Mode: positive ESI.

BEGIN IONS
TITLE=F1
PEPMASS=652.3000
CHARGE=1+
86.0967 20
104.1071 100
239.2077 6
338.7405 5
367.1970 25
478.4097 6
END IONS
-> Not annotated. Retention 629 s.

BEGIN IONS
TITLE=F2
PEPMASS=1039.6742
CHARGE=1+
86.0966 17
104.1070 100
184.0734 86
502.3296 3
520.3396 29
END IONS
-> Ion formula probably C52H101N2O14P2+. Class: Glycerophospholipids. Retention 632 s.
Assigned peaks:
  184.0734 = C5H15NO4P+
  104.1070 = C5H14NO+
  86.0966 = C5H12N+

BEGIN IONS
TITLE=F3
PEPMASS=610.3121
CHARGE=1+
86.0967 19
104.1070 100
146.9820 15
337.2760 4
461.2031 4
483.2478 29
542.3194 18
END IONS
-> No annotation. Retention 632 s.

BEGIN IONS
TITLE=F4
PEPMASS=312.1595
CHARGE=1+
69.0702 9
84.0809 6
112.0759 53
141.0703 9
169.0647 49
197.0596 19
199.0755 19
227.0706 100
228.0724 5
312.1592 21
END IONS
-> [M+H]+ of C19H21NO3, probably Piperettine, O=C(C=CC=CC=Cc1ccc2c(c1)OCO2)N1CCCCC1. Class: Benzodioxoles. Retention 632 s.
Candidates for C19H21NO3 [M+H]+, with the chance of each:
  Piperettine, O=C(C=CC=CC=Cc1ccc2c(c1)OCO2)N1CCCCC1 71%
  not listed 29%
Assigned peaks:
  312.1592 = C19H22NO3+ (precursor)
  227.0706 = C14H11O3+ loss of C5H11N
  199.0755 = C13H11O2+
  197.0596 = C13H9O2+
  169.0647 = C12H9O+
  141.0703 = C11H9+
  112.0759 = C6H10NO+
  84.0809 = C5H10N+ tetrahydropyridinium (piperidine type)
  69.0702 = C5H9+

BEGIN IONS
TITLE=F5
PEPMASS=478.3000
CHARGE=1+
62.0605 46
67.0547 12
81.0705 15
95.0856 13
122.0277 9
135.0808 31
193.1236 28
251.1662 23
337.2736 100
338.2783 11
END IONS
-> Unknown. Retention 634 s.

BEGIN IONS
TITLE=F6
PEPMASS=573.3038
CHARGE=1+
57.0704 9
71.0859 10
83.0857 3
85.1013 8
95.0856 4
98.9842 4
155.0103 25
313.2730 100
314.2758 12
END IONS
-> Probably LPI 16:0, C25H49O12P, as [M+H]+. Retention 635 s.
Assigned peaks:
  313.2730 = C19H37O3+
  155.0103 = C3H8O5P+
  85.1013 = C6H13+
  71.0859 = C5H11+
  57.0704 = C4H9+

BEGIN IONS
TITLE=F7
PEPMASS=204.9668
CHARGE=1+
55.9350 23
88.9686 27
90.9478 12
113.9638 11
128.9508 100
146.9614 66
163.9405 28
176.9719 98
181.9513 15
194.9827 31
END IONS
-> Likely inorganic or metal-containing ion. Retention 635 s.

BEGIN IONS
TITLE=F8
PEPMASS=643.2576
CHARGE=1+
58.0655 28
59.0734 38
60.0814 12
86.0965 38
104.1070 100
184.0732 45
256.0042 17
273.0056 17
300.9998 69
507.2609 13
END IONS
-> Unknown. Retention 636 s.

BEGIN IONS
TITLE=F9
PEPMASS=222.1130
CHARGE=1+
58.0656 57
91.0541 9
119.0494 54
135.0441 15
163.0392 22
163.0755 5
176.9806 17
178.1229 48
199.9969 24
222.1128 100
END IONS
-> Ion formula probably C12H16NO3+. Retention 638 s.
Assigned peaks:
  222.1128 = C12H16NO3+ (precursor)
  178.1229 = C11H16NO+ loss of CO2
  163.0755 = C10H11O2+ loss of C2H5NO
  163.0392 = C9H7O3+ loss of C3H9N
  135.0441 = C8H7O2+ loss of C4H9NO
  119.0494 = C8H7O+
  91.0541 = C7H7+
  58.0656 = C3H8N+

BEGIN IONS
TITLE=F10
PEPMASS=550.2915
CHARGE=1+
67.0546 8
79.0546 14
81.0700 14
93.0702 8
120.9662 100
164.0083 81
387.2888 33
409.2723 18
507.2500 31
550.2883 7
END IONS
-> Composition C27H46NNaO7P+; not identified further. Class: Glycerophospholipids. Retention 640 s.
Assigned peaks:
  550.2883 = C27H46NNaO7P+ (precursor)
  507.2500 = C25H41NaO7P+ loss of C2H5N
  164.0083 = C2H8NNaO4P+
  93.0702 = C7H9+
  81.0700 = C6H9+
  79.0546 = C6H7+
  67.0546 = C5H7+

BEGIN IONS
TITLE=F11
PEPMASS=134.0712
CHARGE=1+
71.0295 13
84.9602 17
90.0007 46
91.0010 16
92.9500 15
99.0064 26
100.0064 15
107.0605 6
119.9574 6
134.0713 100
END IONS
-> Ion formula probably C7H8N3+. The call may need more than this one scan. Some main peaks are unassigned, so the spectrum may be mixed. Retention 642 s.

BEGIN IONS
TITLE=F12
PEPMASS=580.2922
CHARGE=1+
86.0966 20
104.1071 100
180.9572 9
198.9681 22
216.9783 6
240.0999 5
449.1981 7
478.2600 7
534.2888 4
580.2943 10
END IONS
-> Tentative formulas, best first: C28H47NNaO8S+, score 0.17. Retention 644 s.

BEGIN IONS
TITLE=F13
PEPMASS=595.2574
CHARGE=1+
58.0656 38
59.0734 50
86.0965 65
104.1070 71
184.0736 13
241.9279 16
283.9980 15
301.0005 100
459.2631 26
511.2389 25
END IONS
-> Unassigned. Retention 645 s.

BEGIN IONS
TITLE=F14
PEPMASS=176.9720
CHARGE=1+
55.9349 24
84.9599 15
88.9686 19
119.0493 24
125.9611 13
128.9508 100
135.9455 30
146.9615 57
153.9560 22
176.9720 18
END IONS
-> Likely inorganic or metal-containing ion. Retention 650 s.

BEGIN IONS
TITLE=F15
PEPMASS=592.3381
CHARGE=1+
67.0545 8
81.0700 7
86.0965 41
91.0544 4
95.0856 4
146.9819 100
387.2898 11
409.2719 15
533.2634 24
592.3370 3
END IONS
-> Probably LPC 22:5, C30H52NO7P, as [M+Na]+. Retention 652 s.
Assigned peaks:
  592.3370 = C30H52NNaO7P+ (precursor)
  533.2634 = C27H43NaO7P+ loss of C3H9N
  387.2898 = C25H39O3+
  146.9819 = C2H5NaO4P+
  95.0856 = C7H11+
  86.0965 = C5H12N+
  81.0700 = C6H9+
  67.0545 = C5H7+

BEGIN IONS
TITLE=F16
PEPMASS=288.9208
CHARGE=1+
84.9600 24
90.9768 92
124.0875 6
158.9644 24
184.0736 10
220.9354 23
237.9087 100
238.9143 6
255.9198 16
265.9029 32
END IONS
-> Likely inorganic or metal-containing ion. Retention 653 s.

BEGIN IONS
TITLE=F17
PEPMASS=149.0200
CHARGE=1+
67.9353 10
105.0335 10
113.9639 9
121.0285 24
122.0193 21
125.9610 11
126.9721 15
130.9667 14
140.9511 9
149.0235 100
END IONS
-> No confident match or formula. Retention 654 s.

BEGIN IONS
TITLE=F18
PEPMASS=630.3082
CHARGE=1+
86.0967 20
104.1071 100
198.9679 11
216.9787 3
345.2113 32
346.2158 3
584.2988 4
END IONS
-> Unassigned. Retention 657 s.

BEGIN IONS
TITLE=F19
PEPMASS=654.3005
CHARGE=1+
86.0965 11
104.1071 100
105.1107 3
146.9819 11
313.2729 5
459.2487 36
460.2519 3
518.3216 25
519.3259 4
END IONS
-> Unknown. Retention 660 s.

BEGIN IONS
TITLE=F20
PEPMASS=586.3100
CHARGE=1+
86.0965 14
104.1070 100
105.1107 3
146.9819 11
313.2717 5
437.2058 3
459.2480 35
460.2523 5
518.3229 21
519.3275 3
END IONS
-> No annotation. Retention 660 s.

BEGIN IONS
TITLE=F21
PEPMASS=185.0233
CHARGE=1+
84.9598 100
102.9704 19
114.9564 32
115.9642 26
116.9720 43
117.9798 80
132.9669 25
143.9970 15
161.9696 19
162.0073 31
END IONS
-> Likely inorganic or metal-containing ion. Retention 667 s.

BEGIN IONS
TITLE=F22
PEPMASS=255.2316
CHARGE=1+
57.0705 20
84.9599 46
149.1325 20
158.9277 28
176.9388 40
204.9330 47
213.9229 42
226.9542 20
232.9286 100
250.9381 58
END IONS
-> Ion formula probably C16H31O2+. The call may need more than this one scan. Some main peaks are unassigned, so the spectrum may be mixed. Retention 669 s.

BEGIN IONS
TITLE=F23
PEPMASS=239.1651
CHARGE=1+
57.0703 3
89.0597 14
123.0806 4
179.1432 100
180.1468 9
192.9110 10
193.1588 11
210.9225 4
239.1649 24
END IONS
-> [M+H]+ of C14H22O3; a weak lead is 3,4-Dimethyl-5-pentyl-2-furanpropanoic acid, CCCCCc1oc(CCC(=O)O)c(C)c1C or something close to it. Retention 672 s.
Candidates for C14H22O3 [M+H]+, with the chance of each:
  3,4-Dimethyl-5-pentyl-2-furanpropanoic acid, CCCCCc1oc(CCC(=O)O)c(C)c1C 42%
  not listed 58%
Assigned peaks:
  239.1649 = C14H23O3+ (precursor)
  193.1588 = C13H21O+ loss of CH2O2
  179.1432 = C12H19O+ loss of C2H4O2

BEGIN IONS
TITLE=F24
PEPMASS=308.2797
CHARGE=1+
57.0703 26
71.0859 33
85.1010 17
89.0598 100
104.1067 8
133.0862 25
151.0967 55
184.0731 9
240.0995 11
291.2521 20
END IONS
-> Ion formula probably C16H38NO4+. Retention 673 s.
Candidates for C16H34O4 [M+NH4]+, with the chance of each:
  2-[2-(2-decoxyethoxy)ethoxy]ethanol, CCCCCCCCCCOCCOCCOCCO 26%
  2-[2-[2-(8-methylnonoxy)ethoxy]ethoxy]ethanol, CC(C)CCCCCCCOCCOCCOCCO 4%
  not listed 70%
Assigned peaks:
  291.2521 = C16H35O4+ loss of NH3
  151.0967 = C6H15O4+
  85.1010 = C6H13+
  71.0859 = C5H11+
  57.0703 = C4H9+

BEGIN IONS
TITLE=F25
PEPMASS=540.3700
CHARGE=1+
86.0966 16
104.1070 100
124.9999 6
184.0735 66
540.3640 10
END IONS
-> Ion C26H55NO8P+, likely [M+H]+ of C26H54NO8P; structure open. Class: Glycerophospholipids. Retention 674 s.
Assigned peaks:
  540.3640 = C26H55NO8P+ (precursor)
  184.0735 = C5H15NO4P+
  124.9999 = C2H6O4P+
  104.1070 = C5H14NO+
  86.0966 = C5H12N+

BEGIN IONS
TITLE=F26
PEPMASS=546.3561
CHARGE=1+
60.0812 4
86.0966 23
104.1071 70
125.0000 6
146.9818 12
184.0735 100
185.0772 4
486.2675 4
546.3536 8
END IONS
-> Probably LPC 20:3, C28H52NO7P, as [M+H]+. Retention 675 s.
Assigned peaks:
  546.3536 = C28H53NO7P+ (precursor)
  184.0735 = C5H15NO4P+
  125.0000 = C2H6O4P+
  104.1071 = C5H14NO+
  86.0966 = C5H12N+
  60.0812 = C3H10N+

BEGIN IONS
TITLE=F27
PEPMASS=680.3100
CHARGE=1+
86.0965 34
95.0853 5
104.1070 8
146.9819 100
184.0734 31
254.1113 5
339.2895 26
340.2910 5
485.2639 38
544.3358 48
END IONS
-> No annotation. Retention 676 s.

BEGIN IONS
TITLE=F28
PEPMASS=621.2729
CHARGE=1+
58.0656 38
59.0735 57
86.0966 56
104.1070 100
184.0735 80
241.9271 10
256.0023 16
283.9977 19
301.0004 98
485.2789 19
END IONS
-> No annotation. Retention 677 s.

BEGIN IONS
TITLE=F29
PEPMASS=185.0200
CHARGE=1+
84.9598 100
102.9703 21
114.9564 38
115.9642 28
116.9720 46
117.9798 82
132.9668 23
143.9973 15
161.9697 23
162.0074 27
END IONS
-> Likely inorganic or metal-containing ion. Retention 678 s.

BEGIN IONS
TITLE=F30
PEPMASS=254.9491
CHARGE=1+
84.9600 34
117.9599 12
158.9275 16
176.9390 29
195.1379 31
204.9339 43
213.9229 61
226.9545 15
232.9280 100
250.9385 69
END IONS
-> Likely inorganic or metal-containing ion. Retention 683 s.

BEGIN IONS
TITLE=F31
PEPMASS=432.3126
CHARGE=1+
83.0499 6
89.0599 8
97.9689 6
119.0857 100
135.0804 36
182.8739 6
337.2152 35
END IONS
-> Ion formula probably C26H42NO4+. Retention 685 s.
Assigned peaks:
  337.2152 = C23H29O2+ loss of C3H13NO2
  135.0804 = C9H11O+
  119.0857 = C9H11+
  83.0499 = C5H7O+

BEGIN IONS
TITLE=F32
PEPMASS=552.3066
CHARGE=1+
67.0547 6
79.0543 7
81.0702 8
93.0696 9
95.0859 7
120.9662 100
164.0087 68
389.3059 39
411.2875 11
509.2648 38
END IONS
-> Composition C27H48NNaO7P+; not identified further. Class: Glycerophospholipids. Retention 686 s.
Assigned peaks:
  509.2648 = C25H43NaO7P+ loss of C2H5N
  389.3059 = C25H41O3+
  164.0087 = C2H8NNaO4P+
  95.0859 = C7H11+
  93.0696 = C7H9+
  81.0702 = C6H9+
  79.0543 = C6H7+
  67.0547 = C5H7+

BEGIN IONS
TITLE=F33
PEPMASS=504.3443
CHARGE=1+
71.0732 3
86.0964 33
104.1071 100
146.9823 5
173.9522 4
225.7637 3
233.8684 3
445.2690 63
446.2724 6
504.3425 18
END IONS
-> Tentatively the lipid LPC O-16:0 (C24H52NO6P, [M+Na]+). Retention 689 s.
Assigned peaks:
  504.3425 = C24H52NNaO6P+ (precursor)
  445.2690 = C21H43NaO6P+ loss of C3H9N
  146.9823 = C2H5NaO4P+
  104.1071 = C5H14NO+
  86.0964 = C5H12N+

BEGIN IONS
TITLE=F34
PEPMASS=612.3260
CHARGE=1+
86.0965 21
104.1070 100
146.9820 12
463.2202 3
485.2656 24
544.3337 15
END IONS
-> Not annotated. Retention 690 s.

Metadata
Acquired on: Q-Exactive plus
Run type: standard
Method: MS1 resolution 17K, TOP8
Dose: 0.25 relative concentration
Material: NIST standard mixture
Study: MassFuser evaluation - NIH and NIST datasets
Tags: MassFuser, Q-Exactive, Standard mixture, Matrix
